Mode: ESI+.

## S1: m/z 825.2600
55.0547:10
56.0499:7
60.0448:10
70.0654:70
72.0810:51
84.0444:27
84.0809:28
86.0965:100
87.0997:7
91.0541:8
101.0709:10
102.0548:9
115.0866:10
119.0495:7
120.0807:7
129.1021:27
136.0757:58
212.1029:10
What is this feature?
Low-mass fragments fit 136.0757 C8H10NO+, 129.1021 C6H13N2O+, 120.0807 C8H10N+, 115.0866 C5H11N2O+, 102.0548 C4H8NO2+, 101.0709 C4H9N2O+, 91.0541 C7H7+, 86.0965 C5H12N+, 84.0809 C5H10N+, 84.0444 C4H6NO+, 72.0810 C4H10N+, 70.0654 C4H8N+, 60.0448 C2H6NO+, 56.0499 C3H6N+, 55.0547 C4H7+. Commonly read as 136.0757 (tyrosine immonium), 86.0965 (leucine or isoleucine immonium), 84.0809 (lysine or pipecolate immonium), though other structures fit. RT 269 s.

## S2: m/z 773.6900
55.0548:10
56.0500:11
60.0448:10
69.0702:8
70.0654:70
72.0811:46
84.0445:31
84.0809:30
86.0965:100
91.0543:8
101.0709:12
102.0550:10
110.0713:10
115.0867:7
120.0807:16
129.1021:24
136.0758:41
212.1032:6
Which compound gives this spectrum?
Low-mass fragments fit 136.0758 C8H10NO+, 129.1021 C6H13N2O+, 120.0807 C8H10N+, 115.0867 C5H11N2O+, 110.0713 C5H8N3+, 102.0550 C4H8NO2+, 101.0709 C4H9N2O+, 91.0543 C7H7+, 86.0965 C5H12N+, 84.0809 C5H10N+, 84.0445 C4H6NO+, 72.0811 C4H10N+, 70.0654 C4H8N+, 69.0702 C5H9+, 60.0448 C2H6NO+, 56.0500 C3H6N+, 55.0548 C4H7+. Commonly read as 136.0758 (tyrosine immonium), 120.0807 (phenylalanine immonium), 86.0965 (leucine or isoleucine immonium), though other structures fit. RT 267 s.

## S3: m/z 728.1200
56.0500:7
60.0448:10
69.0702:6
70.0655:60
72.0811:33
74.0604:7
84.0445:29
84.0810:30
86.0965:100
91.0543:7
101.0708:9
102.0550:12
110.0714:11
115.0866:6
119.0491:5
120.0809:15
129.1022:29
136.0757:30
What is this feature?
Low-mass fragments fit 136.0757 C8H10NO+, 129.1022 C6H13N2O+, 120.0809 C8H10N+, 115.0866 C5H11N2O+, 110.0714 C5H8N3+, 102.0550 C4H8NO2+, 101.0708 C4H9N2O+, 91.0543 C7H7+, 86.0965 C5H12N+, 84.0810 C5H10N+, 84.0445 C4H6NO+, 74.0604 C3H8NO+, 72.0811 C4H10N+, 70.0655 C4H8N+, 69.0702 C5H9+, 60.0448 C2H6NO+, 56.0500 C3H6N+. Commonly read as 136.0757 (tyrosine immonium), 86.0965 (leucine or isoleucine immonium), 84.0810 (lysine or pipecolate immonium), though other structures fit. RT 265 s.

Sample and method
Sample origin: Mus musculus
Instrument: Q Exactive
Sex: female
Extract: methanol-water (1:1)
Method: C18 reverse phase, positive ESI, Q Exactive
Material: vagina
Dataset: ABX 3D Mouse Plates 17-21
MassIVE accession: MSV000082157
